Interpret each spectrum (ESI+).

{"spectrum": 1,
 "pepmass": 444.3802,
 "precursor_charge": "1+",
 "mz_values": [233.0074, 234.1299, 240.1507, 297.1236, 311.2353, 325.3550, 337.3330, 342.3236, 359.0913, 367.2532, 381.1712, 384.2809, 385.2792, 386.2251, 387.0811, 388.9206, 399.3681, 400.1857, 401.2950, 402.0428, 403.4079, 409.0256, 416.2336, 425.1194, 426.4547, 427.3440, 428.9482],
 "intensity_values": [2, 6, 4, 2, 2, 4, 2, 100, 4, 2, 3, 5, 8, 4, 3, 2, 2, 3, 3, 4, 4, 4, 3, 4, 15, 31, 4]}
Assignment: Tentative composition C24H50N3O4+. This scan alone may not settle the call. Estimated probability 0.69. Eluted at 9.7 min.

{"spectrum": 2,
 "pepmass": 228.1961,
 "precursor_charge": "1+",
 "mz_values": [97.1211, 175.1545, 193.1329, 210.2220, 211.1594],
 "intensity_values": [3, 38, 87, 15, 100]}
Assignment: Tentative composition C13H26NO2+. This scan alone may not settle the call. Much of the strong signal is not assigned to this ion. Eluted at 9.7 min.

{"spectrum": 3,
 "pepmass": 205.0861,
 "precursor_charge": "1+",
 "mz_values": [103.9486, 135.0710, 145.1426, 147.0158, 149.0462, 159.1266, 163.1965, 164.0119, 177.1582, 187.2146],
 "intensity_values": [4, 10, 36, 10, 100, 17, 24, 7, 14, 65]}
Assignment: Tentative composition C12H13O3+. This scan alone may not settle the call. Much of the strong signal is not assigned to this ion. Eluted at 9.8 min.

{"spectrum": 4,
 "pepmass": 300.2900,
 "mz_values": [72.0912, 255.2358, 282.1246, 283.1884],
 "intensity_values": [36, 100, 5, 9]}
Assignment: Tentative composition C18H38NO2+. Much of the strong signal is not assigned to this ion. Eluted at 10.0 min.

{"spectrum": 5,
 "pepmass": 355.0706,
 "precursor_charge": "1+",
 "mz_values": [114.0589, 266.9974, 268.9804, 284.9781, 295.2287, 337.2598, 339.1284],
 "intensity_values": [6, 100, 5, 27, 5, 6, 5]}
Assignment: Reads as siloxane background ion. This scan alone may not settle the call. Estimated probability 0.93. Eluted at 10.1 min.

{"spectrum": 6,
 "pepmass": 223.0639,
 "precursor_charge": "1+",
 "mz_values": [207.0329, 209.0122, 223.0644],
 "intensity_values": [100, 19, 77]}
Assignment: Reads as siloxane background ion. Estimated probability 0.95. Eluted at 10.2 min.

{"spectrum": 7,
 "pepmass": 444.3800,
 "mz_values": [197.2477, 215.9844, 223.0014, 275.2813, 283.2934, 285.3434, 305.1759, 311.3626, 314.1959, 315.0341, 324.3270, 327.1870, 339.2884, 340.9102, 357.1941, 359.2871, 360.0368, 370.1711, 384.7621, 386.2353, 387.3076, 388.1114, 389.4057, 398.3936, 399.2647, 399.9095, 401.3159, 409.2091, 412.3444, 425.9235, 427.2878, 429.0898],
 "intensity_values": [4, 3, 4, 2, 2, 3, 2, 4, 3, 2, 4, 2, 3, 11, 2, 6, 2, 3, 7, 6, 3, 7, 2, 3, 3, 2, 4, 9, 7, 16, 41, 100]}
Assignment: Reads as siloxane background ion. This scan alone may not settle the call. Estimated probability 0.93. Eluted at 10.2 min.

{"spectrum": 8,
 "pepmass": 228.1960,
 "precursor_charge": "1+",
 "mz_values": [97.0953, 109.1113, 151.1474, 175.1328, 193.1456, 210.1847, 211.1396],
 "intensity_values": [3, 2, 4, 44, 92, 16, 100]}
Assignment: The ion is C13H26NO2+. This scan alone may not settle the call. Much of the strong signal is not assigned to this ion. Eluted at 10.2 min.

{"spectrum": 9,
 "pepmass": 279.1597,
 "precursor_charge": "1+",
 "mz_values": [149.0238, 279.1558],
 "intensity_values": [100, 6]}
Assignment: Ion C16H23O4+, likely [M+H]+ of C16H22O4; structure open. Likely class: Benzene and substituted derivatives. Estimated probability 0.89. Eluted at 10.3 min.
Assigned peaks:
149.0238: C8H5O3+
Chance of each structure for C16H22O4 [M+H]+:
Dibutyl phthalate, CCCCOC(=O)c1ccccc1C(=O)OCCCC, p=34%
Diisobutyl phthalate, CC(C)COC(=O)c1ccccc1C(=O)OCC(C)C, p=5%
Octyl hydrogen phthalate, CCCCCCCCOC(=O)c1ccccc1C(=O)O, p=4%
other, p=57%

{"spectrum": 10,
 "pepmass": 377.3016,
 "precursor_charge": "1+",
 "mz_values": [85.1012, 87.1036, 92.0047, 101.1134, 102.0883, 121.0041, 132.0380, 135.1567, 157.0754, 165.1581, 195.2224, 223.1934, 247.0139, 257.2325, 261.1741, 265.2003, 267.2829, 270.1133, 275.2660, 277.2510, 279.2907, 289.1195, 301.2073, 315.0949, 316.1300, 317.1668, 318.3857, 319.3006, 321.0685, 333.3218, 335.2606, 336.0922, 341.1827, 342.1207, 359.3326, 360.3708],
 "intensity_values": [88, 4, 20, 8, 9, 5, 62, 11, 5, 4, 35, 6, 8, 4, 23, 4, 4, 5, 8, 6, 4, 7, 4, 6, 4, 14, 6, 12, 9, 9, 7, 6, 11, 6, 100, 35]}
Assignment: Tentative composition C22H42NaO3+. Another ion of the same compound would help confirm this. Much of the strong signal is not assigned to this ion. Eluted at 10.3 min.

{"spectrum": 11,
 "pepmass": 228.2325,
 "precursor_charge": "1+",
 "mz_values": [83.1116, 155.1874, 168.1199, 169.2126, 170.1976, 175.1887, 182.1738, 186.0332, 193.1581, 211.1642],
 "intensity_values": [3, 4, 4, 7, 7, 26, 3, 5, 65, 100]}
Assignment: Tentative composition C14H30NO+. This scan alone may not settle the call. Much of the strong signal is not assigned to this ion. Eluted at 10.4 min.

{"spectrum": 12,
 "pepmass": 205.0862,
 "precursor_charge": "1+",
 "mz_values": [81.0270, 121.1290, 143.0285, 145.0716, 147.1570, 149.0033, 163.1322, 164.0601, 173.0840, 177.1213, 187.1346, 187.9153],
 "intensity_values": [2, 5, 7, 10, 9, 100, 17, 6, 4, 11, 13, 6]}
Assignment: Tentative composition C12H13O3+. This scan alone may not settle the call. Much of the strong signal is not assigned to this ion. Eluted at 10.5 min.

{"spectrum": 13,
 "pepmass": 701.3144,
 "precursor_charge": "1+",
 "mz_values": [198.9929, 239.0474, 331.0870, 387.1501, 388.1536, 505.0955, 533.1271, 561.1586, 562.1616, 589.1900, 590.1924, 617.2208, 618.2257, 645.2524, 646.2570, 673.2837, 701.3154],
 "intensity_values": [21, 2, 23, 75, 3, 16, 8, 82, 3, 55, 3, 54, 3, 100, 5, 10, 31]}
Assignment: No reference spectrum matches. Ranked ion formulas (unconfirmed): C42H42FN4O5+ 0.44. Neutral losses: C4H8 to 645.2524. Eluted at 10.5 min.

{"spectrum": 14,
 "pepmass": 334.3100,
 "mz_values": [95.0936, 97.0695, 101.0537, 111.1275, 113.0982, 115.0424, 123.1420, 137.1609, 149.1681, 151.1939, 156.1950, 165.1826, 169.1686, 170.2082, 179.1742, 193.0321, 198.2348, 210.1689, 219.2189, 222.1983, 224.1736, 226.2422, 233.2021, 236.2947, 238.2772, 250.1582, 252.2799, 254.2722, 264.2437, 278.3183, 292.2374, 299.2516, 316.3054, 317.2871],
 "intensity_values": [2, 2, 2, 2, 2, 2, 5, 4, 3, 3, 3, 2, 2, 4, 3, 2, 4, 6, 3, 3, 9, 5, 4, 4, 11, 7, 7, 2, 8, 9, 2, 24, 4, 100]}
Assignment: Tentative composition C22H40NO+. Eluted at 10.6 min.

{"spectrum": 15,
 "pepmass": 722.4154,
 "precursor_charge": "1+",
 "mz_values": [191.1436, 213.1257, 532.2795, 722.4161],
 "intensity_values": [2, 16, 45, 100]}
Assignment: Tentatively Antioxidant TH-1790, Cc1cc(C(C)(C)C)c(O)c(C)c1Cn1c(=O)n(Cc2c(C)cc(C(C)(C)C)c(O)c2C)c(=O)n(Cc2c(C)cc(C(C)(C)C)c(O)c2C)c1=O (C42H57N3O6, [M+Na]+). Likely class: Benzene and substituted derivatives. Estimated probability 0.57. Eluted at 10.6 min.
Assigned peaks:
722.4161: precursor
213.1257: C13H18NaO+
Chance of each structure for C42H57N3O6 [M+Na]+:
Antioxidant TH-1790, Cc1cc(C(C)(C)C)c(O)c(C)c1Cn1c(=O)n(Cc2c(C)cc(C(C)(C)C)c(O)c2C)c(=O)n(Cc2c(C)cc(C(C)(C)C)c(O)c2C)c1=O, p=57%
CCc1cc(Cn2c(=O)n(Cc3cc(CC)c(O)c(C(C)(C)C)c3)c(=O)n(Cc3cc(CC)c(O)c(C(C)(C)C)c3)c2=O)cc(C(C)(C)C)c1O, p=4%
CC(C)c1cc(Cn2c(=O)n(Cc3cc(C(C)C)c(O)c(C(C)C)c3)c(=O)n(Cc3cc(C(C)C)c(O)c(C(C)C)c3)c2=O)cc(C(C)C)c1O, p=4%
other, p=35%

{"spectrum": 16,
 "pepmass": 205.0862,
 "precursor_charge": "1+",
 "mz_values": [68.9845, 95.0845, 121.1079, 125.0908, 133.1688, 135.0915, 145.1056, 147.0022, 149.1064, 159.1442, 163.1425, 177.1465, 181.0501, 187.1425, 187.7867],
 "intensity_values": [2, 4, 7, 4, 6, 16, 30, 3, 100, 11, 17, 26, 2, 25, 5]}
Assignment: Tentative composition C12H13O3+. This scan alone may not settle the call. Much of the strong signal is not assigned to this ion. Eluted at 10.9 min.

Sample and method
Organism or sample type: Homo sapiens
MS platform: LTQ Velos ETD
Study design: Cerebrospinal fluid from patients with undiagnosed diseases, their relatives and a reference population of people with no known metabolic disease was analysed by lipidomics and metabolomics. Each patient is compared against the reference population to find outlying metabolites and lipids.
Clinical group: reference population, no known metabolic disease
Method: LC-MS/MS lipidomics, positive mode
Material: cerebrospinal fluid
Title: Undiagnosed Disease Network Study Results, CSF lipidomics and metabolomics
